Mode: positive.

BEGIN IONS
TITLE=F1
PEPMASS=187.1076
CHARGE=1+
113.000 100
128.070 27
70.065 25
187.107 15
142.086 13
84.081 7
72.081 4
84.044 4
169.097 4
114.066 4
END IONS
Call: Likely formula C8H14N2O3 ([M+H]+, ion C8H15N2O3+). Much of the strong signal is not assigned to this ion. RT = 19 s

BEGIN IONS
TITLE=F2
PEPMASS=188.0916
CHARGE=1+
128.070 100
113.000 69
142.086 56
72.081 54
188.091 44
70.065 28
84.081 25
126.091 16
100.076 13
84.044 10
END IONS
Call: Likely formula C8H13NO4 ([M+H]+, ion C8H14NO4+). Estimated probability 0.84. RT = 20 s.
Peak assignments: m/z 70.065 C4H8N+ loss of C4H6O4; m/z 72.081 C4H10N+ loss of C4H4O4; m/z 84.044 C4H6NO+ loss of C4H8O3; m/z 84.081 C5H10N+ loss of C3H4O4; m/z 100.076 C5H10NO+ loss of C3H4O3; m/z 126.091 C7H12NO+ loss of CH2O3; m/z 128.070 C6H10NO2+ loss of C2H4O2; m/z 142.086 C7H12NO2+ loss of CH2O2; m/z 188.091 precursor

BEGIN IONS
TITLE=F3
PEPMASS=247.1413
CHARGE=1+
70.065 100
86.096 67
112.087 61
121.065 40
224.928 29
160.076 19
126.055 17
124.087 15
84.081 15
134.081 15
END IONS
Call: Best ion formula, uncertain: C12H20N2NaO2+. This ion alone may not settle the call. Estimated probability 0.72. RT = 45 s.
Peak assignments: m/z 70.065 C4H8N+ loss of C8H12NNaO2; m/z 84.081 C5H10N+ loss of C7H10NNaO2; m/z 86.096 C5H12N+ loss of C7H8NNaO2; m/z 121.065 C8H9O+ loss of C4H11N2NaO; m/z 126.055 C6H8NO2+ loss of C6H12NNa; m/z 160.076 C10H10NO+ loss of C2H10NNaO

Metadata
Source: Mus musculus
Mass spectrometer: Q Exactive
Preparation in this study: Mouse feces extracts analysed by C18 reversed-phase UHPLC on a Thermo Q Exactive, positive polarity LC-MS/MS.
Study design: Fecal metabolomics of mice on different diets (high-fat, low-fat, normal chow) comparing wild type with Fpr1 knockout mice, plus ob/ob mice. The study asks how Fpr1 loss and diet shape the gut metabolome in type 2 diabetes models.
Genotype: wild type
Material: feces
Medium: normal chow diet
Title: SEED - Fpr1
MassIVE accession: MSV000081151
